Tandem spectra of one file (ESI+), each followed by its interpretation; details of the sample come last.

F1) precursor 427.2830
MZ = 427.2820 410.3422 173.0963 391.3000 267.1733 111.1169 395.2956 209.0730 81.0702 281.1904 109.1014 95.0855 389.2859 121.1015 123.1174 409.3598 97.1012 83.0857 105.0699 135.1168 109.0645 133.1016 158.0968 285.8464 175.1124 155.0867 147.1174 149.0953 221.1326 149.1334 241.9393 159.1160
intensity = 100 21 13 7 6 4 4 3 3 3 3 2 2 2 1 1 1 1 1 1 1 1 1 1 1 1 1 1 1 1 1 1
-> Ion formula C25H40NaO4+; adduct and structure open. Another ion of the same compound would help confirm this. RT = 713 s

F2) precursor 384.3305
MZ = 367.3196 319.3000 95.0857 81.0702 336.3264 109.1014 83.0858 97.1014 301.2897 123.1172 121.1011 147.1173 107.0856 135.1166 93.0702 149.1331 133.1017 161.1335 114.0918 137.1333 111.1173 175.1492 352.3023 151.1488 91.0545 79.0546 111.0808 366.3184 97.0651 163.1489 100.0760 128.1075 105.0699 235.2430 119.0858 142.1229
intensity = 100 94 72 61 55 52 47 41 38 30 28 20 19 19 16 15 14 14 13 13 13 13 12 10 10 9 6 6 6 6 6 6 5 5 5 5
ann = - [C22H39O+ (CH7NS lost)] [C7H11+] [C6H9+] [C22H42NO+ (CH4S lost)] [C8H13+] [C6H11+] [C7H13+] [C22H37+ (CH9NOS lost)] [C9H15+] [C9H13+] [C11H15+] [C8H11+] [C10H15+] [C7H9+] [C11H17+] [C10H13+] [C12H17+] [C6H12NO+] [C10H17+] [C8H15+] [C13H19+] [C22H42NS+ (CH4O lost)] [C11H19+] [C7H7+] [C6H7+] [C7H11O+] [C23H44NS+ (H2O lost)] [C6H9O+] [C12H19+] [C5H10NO+] [C7H14NO+] [C8H9+] [C17H31+] [C9H11+] [C8H16NO+]
-> Ion C23H46NOS+, likely [M+H]+ of C23H45NOS; structure open. RT = 713 s

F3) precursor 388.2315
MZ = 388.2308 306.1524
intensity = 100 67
ann = [precursor] [C15H18F2N5+ (C6H10 lost)]
-> Best ion formula, uncertain: C21H28F2N5+. RT = 714 s.
Possible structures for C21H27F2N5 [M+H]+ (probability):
  FC(F)c1cc(-c2ccnc(NC3CCCCC3)c2)nc(N2CCNCC2)c1 (0.37)
  other (0.63)

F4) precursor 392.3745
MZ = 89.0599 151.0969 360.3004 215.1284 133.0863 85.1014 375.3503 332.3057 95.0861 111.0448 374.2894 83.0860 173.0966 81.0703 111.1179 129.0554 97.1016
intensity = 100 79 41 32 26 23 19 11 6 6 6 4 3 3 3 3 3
ann = - [C6H15O4+] - - - [C6H13+] - - [C7H11+] - - [C6H11+] - - - - -
-> Tentatively 2-[2-(2-hexadecoxyethoxy)ethoxy]ethanol, CCCCCCCCCCCCCCCCOCCOCCOCCO or a related isomer (C22H46O4, [M+NH4]+). Likely class: Organooxygen compounds. RT = 714 s.
Possible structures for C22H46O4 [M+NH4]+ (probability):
  2-[2-(2-hexadecoxyethoxy)ethoxy]ethanol, CCCCCCCCCCCCCCCCOCCOCCOCCO (0.69)
  other (0.31)

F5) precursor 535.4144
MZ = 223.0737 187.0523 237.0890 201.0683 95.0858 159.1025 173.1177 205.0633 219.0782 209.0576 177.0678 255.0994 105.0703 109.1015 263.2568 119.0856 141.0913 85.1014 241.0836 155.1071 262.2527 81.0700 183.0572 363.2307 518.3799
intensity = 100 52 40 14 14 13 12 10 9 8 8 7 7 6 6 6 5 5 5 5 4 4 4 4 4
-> Formula candidates: C29H60O6P+, score 0.13. Small ions: 173.1177 C9H17O3+, 141.0913 C8H13O2+, 119.0856 C9H11+, 109.1015 C8H13+, 105.0703 C8H9+, 95.0858 C7H11+. RT = 714 s

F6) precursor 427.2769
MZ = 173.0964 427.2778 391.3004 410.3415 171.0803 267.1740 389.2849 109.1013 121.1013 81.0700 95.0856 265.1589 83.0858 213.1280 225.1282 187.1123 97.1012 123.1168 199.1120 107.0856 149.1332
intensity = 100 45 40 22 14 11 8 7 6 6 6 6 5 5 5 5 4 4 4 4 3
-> Formula candidates: C28H40ClO+, score 0.23. Neutral losses: HCl to 391.3004. Small ions: 121.1013 C9H13+, 109.1013 C8H13+, 95.0856 C7H11+, 83.0858 C6H11+, 81.0700 C6H9+. RT = 715 s

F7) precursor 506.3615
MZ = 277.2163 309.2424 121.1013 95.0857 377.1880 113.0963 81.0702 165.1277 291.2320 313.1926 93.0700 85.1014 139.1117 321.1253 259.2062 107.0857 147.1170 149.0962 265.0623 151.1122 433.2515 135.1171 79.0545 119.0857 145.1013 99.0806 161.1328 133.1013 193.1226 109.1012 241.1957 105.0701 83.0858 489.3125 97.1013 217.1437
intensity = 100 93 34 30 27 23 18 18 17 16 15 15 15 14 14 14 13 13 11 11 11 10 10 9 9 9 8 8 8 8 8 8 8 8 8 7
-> Formula candidates: C26H53NO6P+, score 0.60. The first would be C26H52NO6P as [M+H]+. If C26H53NO6P+: peaks explained: 309.2424 C19H33O3+, 277.2163 C18H29O2+, 259.2062 C18H27O+, 241.1957 C18H25+, 193.1226 C12H17O2+, 165.1277 C11H17O+, 161.1328 C12H17+, 151.1122 C10H15O+, 149.0962 C10H13O+, 147.1170 C11H15+, 145.1013 C11H13+, 139.1117 C9H15O+, 135.1171 C10H15+, 133.1013 C10H13+, 121.1013 C9H13+, 119.0857 C9H11+, 113.0963 C7H13O+, 109.1012 C8H13+, 107.0857 C8H11+, 105.0701 C8H9+, 99.0806 C6H11O+, 97.1013 C7H13+, 95.0857 C7H11+, 93.0700 C7H9+, 85.1014 C6H13+, 83.0858 C6H11+, 81.0702 C6H9+, 79.0545 C6H7+. RT = 716 s

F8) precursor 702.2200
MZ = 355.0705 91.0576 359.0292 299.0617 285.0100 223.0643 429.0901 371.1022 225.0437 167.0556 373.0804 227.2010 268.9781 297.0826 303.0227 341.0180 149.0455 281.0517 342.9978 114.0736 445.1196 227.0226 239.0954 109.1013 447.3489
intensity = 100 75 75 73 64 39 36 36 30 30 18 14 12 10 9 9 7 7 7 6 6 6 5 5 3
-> Reads as siloxane background ion. RT = 719 s

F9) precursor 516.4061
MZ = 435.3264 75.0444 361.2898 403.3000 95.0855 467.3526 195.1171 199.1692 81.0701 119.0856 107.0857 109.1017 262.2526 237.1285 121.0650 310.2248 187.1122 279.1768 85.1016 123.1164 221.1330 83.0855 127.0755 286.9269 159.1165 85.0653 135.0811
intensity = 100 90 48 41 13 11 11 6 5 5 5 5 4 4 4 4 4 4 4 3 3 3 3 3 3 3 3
ann = [C30H43O2+ (C2H11NO2 lost)] [C3H7O2+] - [C29H39O+] [C7H11+] [C31H47O3+ (CH7NO lost)] [C15H15+] [C12H23O2+] [C6H9+] [C9H11+] [C8H11+] [C8H13+] [C18H32N+] [C17H17O+] [C8H9O+] - - - - - - - - - - - -
-> Best ion formula, uncertain: C32H54NO4+. RT = 719 s

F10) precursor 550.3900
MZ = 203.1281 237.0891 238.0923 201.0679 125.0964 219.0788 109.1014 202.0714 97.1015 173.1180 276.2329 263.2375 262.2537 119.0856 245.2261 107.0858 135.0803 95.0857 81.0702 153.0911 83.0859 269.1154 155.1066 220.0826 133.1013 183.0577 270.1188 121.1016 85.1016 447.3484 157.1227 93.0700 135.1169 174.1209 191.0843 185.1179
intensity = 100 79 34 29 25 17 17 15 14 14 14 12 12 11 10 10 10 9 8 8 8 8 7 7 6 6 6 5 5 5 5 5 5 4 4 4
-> Small ions: 173.1180 C9H17O3+, 155.1066 C9H15O2+, 135.0803 C9H11O+, 133.1013 C10H13+, 125.0964 C8H13O+, 121.1016 C9H13+, 119.0856 C9H11+, 109.1014 C8H13+, 107.0858 C8H11+, 97.1015 C7H13+, 95.0857 C7H11+, 85.1016 C6H13+, 83.0859 C6H11+, 81.0702 C6H9+. RT = 723 s

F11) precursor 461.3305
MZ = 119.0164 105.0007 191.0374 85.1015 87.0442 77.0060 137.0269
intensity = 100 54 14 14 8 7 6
ann = [C4H7O2S+] [C3H5O2S+] [C7H11O4S+] [C6H13+] [C4H7O2+] [C2H5OS+] [C4H9O3S+]
-> Best ion formula, uncertain: C25H49O5S+. RT = 723 s

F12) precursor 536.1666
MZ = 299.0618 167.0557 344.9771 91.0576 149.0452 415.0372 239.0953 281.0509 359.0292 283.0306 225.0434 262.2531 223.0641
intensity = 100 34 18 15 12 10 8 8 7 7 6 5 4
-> Reads as siloxane background ion. RT = 723 s

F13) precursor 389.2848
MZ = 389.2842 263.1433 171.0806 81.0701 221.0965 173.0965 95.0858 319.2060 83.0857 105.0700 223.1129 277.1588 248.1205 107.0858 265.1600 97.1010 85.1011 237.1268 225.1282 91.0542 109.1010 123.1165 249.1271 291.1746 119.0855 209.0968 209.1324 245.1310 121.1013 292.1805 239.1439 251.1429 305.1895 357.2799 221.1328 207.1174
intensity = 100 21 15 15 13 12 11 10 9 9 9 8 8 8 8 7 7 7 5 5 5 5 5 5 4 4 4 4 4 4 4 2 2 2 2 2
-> Formula candidates: C28H37O+, score 0.90. If C28H37O+: peaks explained: 319.2060 C23H27O+, 305.1895 C22H25O+, 291.1746 C21H23O+, 277.1588 C20H21O+, 265.1600 C19H21O+, 263.1433 C19H19O+, 251.1429 C18H19O+, 249.1271 C18H17O+, 239.1439 C17H19O+, 237.1268 C17H17O+, 225.1282 C16H17O+, 223.1129 C16H15O+, 221.1328 C17H17+, 221.0965 C16H13O+, 209.1324 C16H17+, 209.0968 C15H13O+, 207.1174 C16H15+, 173.0965 C12H13O+, 171.0806 C12H11O+, 123.1165 C9H15+, 121.1013 C9H13+, 119.0855 C9H11+, 109.1010 C8H13+, 107.0858 C8H11+, 105.0700 C8H9+, 97.1010 C7H13+, 95.0858 C7H11+, 91.0542 C7H7+, 85.1011 C6H13+, 83.0857 C6H11+, 81.0701 C6H9+. RT = 724 s

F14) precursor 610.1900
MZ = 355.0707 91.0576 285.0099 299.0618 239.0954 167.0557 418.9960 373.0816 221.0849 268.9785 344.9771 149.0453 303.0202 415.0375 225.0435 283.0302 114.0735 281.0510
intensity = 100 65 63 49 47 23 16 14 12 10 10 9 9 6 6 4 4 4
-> Reads as siloxane background ion. RT = 726 s

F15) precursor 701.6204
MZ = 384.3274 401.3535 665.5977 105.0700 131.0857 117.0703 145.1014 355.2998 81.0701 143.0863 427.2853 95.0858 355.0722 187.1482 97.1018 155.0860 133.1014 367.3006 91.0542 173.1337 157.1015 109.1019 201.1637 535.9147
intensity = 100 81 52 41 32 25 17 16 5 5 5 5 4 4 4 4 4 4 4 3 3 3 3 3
ann = [C26H42NO+] [C26H45N2O+] [C44H77N2O2+ (2 H2O lost)] [C8H9+] [C10H11+] [C9H9+] [C11H13+] [C25H39O+] [C6H9+] [C11H11+] - [C7H11+] - [C14H19+] [C7H13+] - - - - - - - - -
-> Tentatively CCCCCCC(O)CCCCCCCCCCC(=O)NCc1cccc(CNC(=O)CCCCCCCCCCC(O)CCCCCC)c1 or a related isomer (C44H80N2O4, [M+H]+). Likely class: Fatty Acyls. RT = 727 s.
Possible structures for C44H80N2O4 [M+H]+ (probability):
  CCCCCCC(O)CCCCCCCCCCC(=O)NCc1cccc(CNC(=O)CCCCCCCCCCC(O)CCCCCC)c1 (0.53)
  other (0.47)

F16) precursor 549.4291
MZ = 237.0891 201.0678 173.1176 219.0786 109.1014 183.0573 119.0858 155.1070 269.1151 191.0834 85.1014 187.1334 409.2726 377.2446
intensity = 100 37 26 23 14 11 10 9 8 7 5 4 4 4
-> Formula candidates: C30H62O6P+, score 0.43; C35H58NaO3+, score 0.10. Small ions: 173.1176 C9H17O3+, 155.1070 C9H15O2+, 119.0858 C9H11+, 109.1014 C8H13+, 85.1014 C6H13+. RT = 728 s

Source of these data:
Source given for the study: environmental samples
Mass spectrometer: Q Exactive
Study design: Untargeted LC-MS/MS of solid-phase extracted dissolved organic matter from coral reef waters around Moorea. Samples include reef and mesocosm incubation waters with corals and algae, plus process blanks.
Setting: coral reef, Moorea
Extract: solid-phase extraction (PPL)
Material: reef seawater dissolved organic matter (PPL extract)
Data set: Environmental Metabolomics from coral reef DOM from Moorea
